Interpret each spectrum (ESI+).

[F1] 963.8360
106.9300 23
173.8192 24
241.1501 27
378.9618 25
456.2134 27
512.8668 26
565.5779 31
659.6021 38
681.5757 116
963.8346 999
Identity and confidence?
Tentative composition C61H112NaO6+.

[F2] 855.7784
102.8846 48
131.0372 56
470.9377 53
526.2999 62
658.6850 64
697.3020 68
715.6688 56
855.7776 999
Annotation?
Tentative composition C54H104NaO5+. This ion alone may not settle the call.

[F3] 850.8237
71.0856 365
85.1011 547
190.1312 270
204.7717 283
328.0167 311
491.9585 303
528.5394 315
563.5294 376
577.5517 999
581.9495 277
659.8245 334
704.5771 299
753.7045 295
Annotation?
Tentative composition C54H108NO5+.

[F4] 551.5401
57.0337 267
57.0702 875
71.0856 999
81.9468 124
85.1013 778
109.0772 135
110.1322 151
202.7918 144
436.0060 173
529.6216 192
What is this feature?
Formula candidates: C36H71O3+ (score 0.73, explains 59%). The first would be C36H70O3 as [M+H]+. If C36H71O3+: fragments: 85.1013 C6H13+, 71.0856 C5H11+, 57.0702 C4H9+, 57.0337 C3H5O+. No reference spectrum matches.

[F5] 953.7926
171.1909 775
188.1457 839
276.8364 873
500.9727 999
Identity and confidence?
Composition C59H110KO6+; not identified further. This ion alone may not settle the call. Much of the strong signal is not assigned to this ion.

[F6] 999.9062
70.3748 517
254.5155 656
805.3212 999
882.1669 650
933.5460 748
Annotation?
Composition C63H119N2O6+; not identified further. This ion alone may not settle the call. Much of the strong signal is not assigned to this ion.

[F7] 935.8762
97.1011 199 C7H13+
181.2325 142
341.2883 182
551.5001 161
579.5270 261
606.5480 256 C38H72NO4+
607.5553 330
608.5595 278 C38H74NO4+
633.5720 339
634.5728 699
635.5870 999
636.5877 870
661.6032 606 C42H79NO4+•
662.6082 358 C42H80NO4+
714.2183 173
Annotation?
Tentative composition C58H115N2O6+. This ion alone may not settle the call. (p = 0.74).

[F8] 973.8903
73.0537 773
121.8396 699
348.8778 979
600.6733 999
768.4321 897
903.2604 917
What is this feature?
Composition C61H117N2O6+; not identified further. This ion alone may not settle the call. Much of the strong signal is not assigned to this ion.

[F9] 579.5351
57.0701 122 C4H9+
81.0699 85 C6H9+
85.1013 128 C6H13+
95.0853 115 C7H11+
109.1009 119 C8H13+
123.1172 96 C9H15+
127.0771 82
149.8508 86
231.1124 76
339.8992 82
579.5327 999 C37H71O4+ precursor
Identity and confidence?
Tentative composition C37H71O4+. Class: Glycerolipids. (p = 0.75).

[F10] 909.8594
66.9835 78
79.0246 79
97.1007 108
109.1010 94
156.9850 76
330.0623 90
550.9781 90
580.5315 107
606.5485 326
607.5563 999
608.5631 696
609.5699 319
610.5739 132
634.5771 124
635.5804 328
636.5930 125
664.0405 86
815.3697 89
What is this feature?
By mass alone: 109.1010 C8H13+, 97.1007 C7H13+. No formula scored well. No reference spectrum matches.

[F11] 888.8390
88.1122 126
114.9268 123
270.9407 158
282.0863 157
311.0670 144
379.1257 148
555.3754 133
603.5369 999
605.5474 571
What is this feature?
Likely formula C57H106O5 ([M+NH4]+, ion C57H110NO5+).

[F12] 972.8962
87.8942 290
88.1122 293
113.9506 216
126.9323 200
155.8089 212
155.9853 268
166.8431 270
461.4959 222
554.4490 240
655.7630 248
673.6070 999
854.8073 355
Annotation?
Composition C62H118NO6+; not identified further.

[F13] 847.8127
71.0856 760 C5H11+
85.1012 999 C6H13+
97.1297 170
591.5630 377
841.9012 197
Identity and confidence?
Tentative composition C55H107O5+.

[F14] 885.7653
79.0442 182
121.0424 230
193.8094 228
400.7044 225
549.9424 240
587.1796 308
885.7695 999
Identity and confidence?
Tentative composition C55H106KO5+. This ion alone may not settle the call.

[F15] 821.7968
57.0702 224 C4H9+
71.0855 333 C5H11+
85.1011 489 C6H13+
116.0008 200
168.2117 186
549.4955 292
549.5856 227
565.5547 999 C37H73O3+
588.6491 239
686.0403 273
776.3795 260
794.6482 224
Best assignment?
Tentative composition C53H105O5+. (p = 0.69).

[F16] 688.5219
59.0495 90 C3H7O+
70.8785 79
87.0438 113 C4H7O2+
89.0597 644 C4H9O2+
109.0708 81
133.0856 999 C6H13O3+
177.1117 166 C8H17O4+
197.0849 89
359.3418 94
411.3257 87
604.2006 98
Best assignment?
Likely formula C34H70O12 ([M+NH4]+, ion C34H74NO12+). Class: Organooxygen compounds. (p = 0.84).
Structure candidates for C34H70O12 [M+NH4]+, most likely first: CCCCCCCCCCCCOCCOCCOCCOCCOCCOCCOCCOCCOCCOCCOCCO, p=36% | CCCCCCCCCCC(C)OCCOCCOCCOCCOCCOCCOCCOCCOCCOCCOCCO (in silico), p=4% | other, p=60%

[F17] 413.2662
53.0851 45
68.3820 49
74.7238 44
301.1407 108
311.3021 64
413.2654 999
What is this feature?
Composition C24H38NaO4+; not identified further. A better scan would help confirm this.

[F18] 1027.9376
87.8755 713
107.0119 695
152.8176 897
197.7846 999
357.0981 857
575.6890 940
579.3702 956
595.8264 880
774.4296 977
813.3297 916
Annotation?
Composition C65H123N2O6+; not identified further. This ion alone may not settle the call. Much of the strong signal is not assigned to this ion.

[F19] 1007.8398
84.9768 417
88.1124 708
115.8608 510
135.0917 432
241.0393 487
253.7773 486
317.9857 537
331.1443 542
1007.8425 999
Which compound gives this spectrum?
Composition C63H116KO6+; not identified further. This ion alone may not settle the call. Much of the strong signal is not assigned to this ion.

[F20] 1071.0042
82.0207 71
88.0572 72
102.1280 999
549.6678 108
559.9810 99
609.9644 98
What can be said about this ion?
Tentative composition C69H132NO6+. Class: Glycerolipids. (p = 0.82).

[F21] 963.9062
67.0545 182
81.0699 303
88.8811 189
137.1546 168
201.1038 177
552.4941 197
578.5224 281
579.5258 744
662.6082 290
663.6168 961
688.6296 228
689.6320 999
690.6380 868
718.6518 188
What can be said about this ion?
By mass alone: 81.0699 C6H9+, 67.0545 C5H7+. No formula scored well. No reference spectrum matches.

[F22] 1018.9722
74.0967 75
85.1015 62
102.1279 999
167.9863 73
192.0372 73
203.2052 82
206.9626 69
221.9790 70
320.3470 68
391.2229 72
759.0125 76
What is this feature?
By mass alone: 102.1279 C6H16N+, 85.1015 C6H13+, 74.0967 C4H12N+. No formula scored well. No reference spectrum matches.

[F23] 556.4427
57.9902 40
89.0597 825 C4H9O2+
133.0859 999 C6H13O3+
177.1122 438 C8H17O4+
182.0826 54
212.1323 47
223.0222 58
306.3671 55
371.2270 600 C16H35O9+
530.6360 58
What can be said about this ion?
[M+NH4]+ of C28H58O9; probably Octaethylene glycol monododecyl ether, CCCCCCCCCCCCOCCOCCOCCOCCOCCOCCOCCOCCO or a near isomer. Class: Organooxygen compounds. (p = 0.75).
Structure candidates for C28H58O9 [M+NH4]+, most likely first: Octaethylene glycol monododecyl ether, CCCCCCCCCCCCOCCOCCOCCOCCOCCOCCOCCOCCO, p=75% | other, p=25%

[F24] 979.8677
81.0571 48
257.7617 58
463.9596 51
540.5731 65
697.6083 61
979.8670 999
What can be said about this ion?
Composition C62H116NaO6+; not identified further. This ion alone may not settle the call.

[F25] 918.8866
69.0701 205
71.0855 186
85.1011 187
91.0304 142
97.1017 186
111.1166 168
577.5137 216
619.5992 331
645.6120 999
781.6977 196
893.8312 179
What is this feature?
By mass alone: 111.1166 C8H15+, 97.1017 C7H13+, 85.1011 C6H13+, 71.0855 C5H11+, 69.0701 C5H9+. No formula scored well. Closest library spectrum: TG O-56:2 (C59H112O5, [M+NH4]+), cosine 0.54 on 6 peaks; too weak to name it.

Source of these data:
Sample origin: Homo sapiens
Instrument: Thermo Q Exactive Orbitrap
Preparation in this study: Monophasic extraction from cell plates with butanol-methanol 1:1; reversed-phase Acquity CSH C18 (100 x 2.1 mm, 1.7 um) LC, Thermo Q Exactive Orbitrap, positive mode.
Material: prostate cancer cells
Genotype: THEM6 knockout 1 (CRISPR)
Strain: 22Rv1
Extract: butanol-methanol 1:1
Sample: condition: 22rv1_T6_KO1
Study: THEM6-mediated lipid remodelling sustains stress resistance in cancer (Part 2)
